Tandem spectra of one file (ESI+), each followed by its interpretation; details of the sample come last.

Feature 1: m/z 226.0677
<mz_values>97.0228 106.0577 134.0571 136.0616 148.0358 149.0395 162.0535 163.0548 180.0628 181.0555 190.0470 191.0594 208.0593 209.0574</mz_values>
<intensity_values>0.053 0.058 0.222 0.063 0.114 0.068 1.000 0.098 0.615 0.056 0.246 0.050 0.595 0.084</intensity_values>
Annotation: Precursor loses 2 H2O to 190.0470, CH2O2 to 180.0628. No formula scored well. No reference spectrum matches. Retention 2.7 min.

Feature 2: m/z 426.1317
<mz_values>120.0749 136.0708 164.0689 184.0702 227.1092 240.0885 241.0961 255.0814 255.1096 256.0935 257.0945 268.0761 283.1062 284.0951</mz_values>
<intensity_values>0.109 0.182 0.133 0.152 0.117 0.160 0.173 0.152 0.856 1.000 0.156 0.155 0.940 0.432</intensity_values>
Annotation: Tentative formulas, best first: C18H24N3O7S+ (score 0.25, explains 93%). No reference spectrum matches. Retention 2.9 min.

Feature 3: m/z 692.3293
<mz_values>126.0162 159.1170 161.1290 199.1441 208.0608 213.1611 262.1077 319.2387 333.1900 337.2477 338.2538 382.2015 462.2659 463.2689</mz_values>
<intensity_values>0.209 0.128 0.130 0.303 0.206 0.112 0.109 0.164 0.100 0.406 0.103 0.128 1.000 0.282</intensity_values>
<label>"" "C12H15+" "" "" "C10H10NO4+" "" "C14H16NO4+" "" "" "" "" "" "" ""</label>
Annotation: Ion C32H54NO13S+, likely [M+H]+ of C32H53NO13S; structure open. Retention 3.6 min.

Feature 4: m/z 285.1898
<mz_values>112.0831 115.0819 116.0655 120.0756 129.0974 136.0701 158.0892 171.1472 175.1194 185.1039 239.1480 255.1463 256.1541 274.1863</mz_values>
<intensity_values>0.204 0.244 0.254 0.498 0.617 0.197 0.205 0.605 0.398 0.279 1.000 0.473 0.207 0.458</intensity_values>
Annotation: Precursor loses C2H6O to 239.1480. No formula scored well. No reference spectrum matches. Retention 3.6 min.

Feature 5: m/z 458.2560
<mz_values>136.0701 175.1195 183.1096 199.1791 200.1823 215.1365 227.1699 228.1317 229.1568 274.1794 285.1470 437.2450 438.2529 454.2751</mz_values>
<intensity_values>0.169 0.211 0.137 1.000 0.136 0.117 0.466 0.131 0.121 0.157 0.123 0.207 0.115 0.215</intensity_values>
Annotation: Precursor loses HF to 438.2529. No formula scored well. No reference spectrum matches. Retention 3.6 min.

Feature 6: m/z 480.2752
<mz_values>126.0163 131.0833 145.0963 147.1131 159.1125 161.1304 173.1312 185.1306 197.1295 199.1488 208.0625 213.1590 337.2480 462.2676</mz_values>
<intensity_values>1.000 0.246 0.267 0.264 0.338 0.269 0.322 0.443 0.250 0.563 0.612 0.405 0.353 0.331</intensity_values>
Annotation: Composition C26H42NO5S+; not identified further. Some main peaks are unassigned, so the spectrum may be mixed. Retention 3.7 min.

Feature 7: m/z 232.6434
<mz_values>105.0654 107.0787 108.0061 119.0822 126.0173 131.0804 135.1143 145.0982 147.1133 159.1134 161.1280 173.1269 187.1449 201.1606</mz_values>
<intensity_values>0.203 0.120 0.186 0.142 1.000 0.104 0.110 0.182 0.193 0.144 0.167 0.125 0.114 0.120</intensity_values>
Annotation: No formula scored well. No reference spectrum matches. Retention 4.2 min.

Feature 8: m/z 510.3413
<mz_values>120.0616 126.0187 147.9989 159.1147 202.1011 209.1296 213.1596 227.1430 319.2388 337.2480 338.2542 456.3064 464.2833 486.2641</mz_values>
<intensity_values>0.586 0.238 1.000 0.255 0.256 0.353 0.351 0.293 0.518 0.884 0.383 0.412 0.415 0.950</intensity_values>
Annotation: Composition C28H48NO7+; not identified further. A better scan would help confirm this. Some main peaks are unassigned, so the spectrum may be mixed. Retention 4.5 min.

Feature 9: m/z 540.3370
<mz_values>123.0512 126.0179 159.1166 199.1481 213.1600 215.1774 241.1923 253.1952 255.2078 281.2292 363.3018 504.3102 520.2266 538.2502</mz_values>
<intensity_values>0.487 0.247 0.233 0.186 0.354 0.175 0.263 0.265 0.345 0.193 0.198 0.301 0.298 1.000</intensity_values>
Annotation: Composition C29H50NO6S+; not identified further. A better scan would help confirm this. Retention 4.7 min.

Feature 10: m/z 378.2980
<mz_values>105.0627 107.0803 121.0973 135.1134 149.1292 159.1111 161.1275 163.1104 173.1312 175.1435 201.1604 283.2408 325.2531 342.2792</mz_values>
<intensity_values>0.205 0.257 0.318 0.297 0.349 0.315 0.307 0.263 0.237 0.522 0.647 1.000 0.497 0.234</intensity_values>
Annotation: Composition C23H40NO3+; not identified further. A better scan would help confirm this. Some main peaks are unassigned, so the spectrum may be mixed. Retention 4.7 min.

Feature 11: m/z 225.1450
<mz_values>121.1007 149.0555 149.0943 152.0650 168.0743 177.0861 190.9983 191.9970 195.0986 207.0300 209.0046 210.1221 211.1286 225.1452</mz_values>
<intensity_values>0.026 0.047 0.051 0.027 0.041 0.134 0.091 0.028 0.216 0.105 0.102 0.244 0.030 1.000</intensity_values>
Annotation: No formula scored well. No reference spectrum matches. Retention 4.7 min.

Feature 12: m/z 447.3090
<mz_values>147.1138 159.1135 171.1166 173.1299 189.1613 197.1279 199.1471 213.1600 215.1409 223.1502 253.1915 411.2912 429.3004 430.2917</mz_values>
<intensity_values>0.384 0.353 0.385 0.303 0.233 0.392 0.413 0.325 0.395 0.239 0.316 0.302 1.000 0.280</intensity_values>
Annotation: Composition C27H43O5+; not identified further. Some main peaks are unassigned, so the spectrum may be mixed. Retention 4.8 min.

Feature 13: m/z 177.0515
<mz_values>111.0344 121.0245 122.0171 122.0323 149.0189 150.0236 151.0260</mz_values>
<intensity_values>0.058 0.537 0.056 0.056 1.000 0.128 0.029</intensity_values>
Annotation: Ion formula probably C8H10NaO3+. A better scan would help confirm this. Some main peaks are unassigned, so the spectrum may be mixed. Retention 4.9 min.

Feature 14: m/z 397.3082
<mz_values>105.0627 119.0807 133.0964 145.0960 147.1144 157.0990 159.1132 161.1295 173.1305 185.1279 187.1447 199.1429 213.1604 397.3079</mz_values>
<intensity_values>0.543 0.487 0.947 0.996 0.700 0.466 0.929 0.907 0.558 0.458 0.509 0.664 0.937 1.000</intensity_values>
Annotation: Ion formula probably C27H41O2+. A better scan would help confirm this. Some main peaks are unassigned, so the spectrum may be mixed. Retention 4.9 min.

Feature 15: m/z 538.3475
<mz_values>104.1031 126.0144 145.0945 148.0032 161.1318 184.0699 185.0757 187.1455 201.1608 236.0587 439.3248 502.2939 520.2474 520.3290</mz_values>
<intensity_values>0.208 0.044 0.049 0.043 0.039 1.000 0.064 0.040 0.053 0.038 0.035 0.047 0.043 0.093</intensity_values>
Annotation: Composition C26H53NO8P+; not identified further. Retention 5.1 min.

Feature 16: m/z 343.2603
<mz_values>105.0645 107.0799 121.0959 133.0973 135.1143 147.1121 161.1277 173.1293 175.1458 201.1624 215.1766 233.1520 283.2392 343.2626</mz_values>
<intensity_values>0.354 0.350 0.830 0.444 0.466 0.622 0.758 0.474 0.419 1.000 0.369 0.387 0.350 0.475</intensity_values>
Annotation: Ion formula probably C23H35O2+. Some main peaks are unassigned, so the spectrum may be mixed. Retention 5.2 min.

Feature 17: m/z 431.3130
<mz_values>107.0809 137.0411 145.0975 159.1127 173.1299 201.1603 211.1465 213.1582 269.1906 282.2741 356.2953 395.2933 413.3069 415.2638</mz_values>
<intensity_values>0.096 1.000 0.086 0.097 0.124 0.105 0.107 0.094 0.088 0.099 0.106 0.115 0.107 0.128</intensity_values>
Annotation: Ion formula probably C27H43O4+. Some main peaks are unassigned, so the spectrum may be mixed. Retention 5.2 min.

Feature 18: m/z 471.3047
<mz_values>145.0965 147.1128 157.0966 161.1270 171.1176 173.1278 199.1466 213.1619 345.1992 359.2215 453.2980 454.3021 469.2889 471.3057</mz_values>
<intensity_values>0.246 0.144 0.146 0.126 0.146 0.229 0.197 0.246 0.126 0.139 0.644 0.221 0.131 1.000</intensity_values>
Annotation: Ion formula probably C27H44NaO5+. Another ion of the same compound would help confirm this. Retention 5.2 min.

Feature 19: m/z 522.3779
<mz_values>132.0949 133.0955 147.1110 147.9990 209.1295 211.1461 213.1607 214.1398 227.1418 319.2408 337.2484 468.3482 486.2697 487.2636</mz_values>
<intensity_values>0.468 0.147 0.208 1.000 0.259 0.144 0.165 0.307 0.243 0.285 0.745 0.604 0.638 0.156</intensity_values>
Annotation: Tentatively Leucocholic acid, CC(C)CC(NC(=O)CCC(C)C1CCC2C3C(O)CC4CC(O)CCC4(C)C3CC(O)C12C)C(=O)O or a related isomer (C30H51NO6, [M+H]+). Retention 5.2 min.

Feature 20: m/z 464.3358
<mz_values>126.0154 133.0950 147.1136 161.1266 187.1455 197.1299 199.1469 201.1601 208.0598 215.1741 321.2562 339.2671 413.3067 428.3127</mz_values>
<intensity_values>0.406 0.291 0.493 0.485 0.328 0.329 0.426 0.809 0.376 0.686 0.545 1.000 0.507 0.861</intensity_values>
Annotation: Ion formula probably C27H46NO5+. A better scan would help confirm this. Some main peaks are unassigned, so the spectrum may be mixed. Retention 5.2 min.

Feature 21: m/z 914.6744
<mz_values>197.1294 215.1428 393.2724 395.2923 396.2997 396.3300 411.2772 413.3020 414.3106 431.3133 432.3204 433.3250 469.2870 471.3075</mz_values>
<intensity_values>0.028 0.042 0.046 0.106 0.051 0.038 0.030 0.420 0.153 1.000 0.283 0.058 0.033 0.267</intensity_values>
<label>"" "C15H19O+" "" "C27H39O2+" "" "" "" "C27H41O3+" "C27H42O3+•" "C27H43O4+" "C27H44O4+•" "" "" ""</label>
Annotation: Ion formula probably C54H92NO10+. Another ion of the same compound would help confirm this. Retention 5.3 min.

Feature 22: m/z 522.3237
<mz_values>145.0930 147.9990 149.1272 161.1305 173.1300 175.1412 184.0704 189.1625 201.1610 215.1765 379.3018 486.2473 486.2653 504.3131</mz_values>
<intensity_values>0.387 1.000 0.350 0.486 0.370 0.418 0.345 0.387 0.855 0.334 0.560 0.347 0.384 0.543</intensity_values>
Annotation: Precursor loses H2O to 504.3131. Small ions: 149.1272 C6H17N2O2+. No formula scored well. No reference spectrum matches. Retention 5.3 min.

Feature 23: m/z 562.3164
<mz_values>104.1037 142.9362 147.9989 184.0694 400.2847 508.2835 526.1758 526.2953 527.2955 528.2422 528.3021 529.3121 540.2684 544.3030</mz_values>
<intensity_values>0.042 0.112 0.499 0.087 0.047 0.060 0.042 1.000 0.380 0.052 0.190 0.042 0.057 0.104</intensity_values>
<label>"" "" "" "" "" "" "" "" "" "" "" "" "" "C29H47NNaO5S+"</label>
Annotation: Ion formula probably C29H49NNaO6S+. Retention 5.3 min.
Candidates for C29H49NO6S [M+Na]+, with the chance of each: 0.07 CC(=CCCC(C)C1CCC2C3C(O)CC4CC(O)CCC4(C)C3CCC12C)C(=O)NCCS(=O)(=O)O (in silico); 0.05 CCC1C(=O)C2C3CCC(C(C)CC(C)C(=O)NCCS(=O)(=O)O)C3(C)CCC2C2(C)CCC(O)CC12; 0.88 other

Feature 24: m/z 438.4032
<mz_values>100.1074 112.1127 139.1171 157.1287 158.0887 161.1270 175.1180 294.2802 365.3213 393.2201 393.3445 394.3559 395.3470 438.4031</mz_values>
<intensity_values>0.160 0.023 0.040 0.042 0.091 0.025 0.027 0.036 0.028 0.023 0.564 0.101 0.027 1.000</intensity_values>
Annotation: Precursor loses C2H7N to 393.3445. Tentative formulas, best first: C26H52N3O2+ (score 0.14, explains 50%). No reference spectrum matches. Retention 5.4 min.

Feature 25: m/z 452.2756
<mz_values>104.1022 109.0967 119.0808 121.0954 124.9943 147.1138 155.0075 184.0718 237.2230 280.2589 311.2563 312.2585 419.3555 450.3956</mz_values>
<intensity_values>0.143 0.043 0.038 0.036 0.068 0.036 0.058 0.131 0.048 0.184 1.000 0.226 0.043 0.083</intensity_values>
<label>"" "" "" "" "" "" "" "C5H15NO4P+" "" "" "C19H35O3+" "" "" ""</label>
Annotation: Composition C21H43NO7P+; not identified further. A better scan would help confirm this. Retention 5.5 min.

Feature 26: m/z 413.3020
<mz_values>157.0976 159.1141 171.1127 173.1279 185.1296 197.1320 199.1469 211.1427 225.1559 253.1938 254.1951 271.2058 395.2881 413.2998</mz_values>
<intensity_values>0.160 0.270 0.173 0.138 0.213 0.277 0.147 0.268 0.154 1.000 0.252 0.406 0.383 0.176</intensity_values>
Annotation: Composition C27H41O3+; not identified further. A better scan would help confirm this. Retention 5.6 min.

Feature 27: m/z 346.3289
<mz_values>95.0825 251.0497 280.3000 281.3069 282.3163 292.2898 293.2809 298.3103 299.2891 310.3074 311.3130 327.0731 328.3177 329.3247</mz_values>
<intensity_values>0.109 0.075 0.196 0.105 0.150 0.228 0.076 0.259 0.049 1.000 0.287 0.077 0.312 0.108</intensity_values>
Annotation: Precursor loses H2O to 328.3177, 2 H2O to 310.3074. No formula scored well. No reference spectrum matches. Retention 5.6 min.

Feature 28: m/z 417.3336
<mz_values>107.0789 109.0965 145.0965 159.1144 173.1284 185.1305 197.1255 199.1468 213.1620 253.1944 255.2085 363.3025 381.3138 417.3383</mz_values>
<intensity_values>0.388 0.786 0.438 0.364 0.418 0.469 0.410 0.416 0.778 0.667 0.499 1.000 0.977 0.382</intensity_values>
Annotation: Composition C27H45O3+; not identified further. A better scan would help confirm this. Some main peaks are unassigned, so the spectrum may be mixed. Retention 5.7 min.

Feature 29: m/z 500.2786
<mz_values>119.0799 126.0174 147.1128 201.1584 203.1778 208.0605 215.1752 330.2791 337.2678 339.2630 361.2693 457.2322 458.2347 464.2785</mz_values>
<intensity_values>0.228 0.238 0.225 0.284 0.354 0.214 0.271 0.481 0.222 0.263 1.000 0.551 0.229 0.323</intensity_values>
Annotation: Ion formula probably C25H43NO7P+. A better scan would help confirm this. Retention 5.7 min.

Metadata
Source given for the study: animalia
MS platform: maXis
Preparation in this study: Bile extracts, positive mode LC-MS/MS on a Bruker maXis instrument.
Method: positive mode LC-MS/MS, maXis
Material: bile
Title: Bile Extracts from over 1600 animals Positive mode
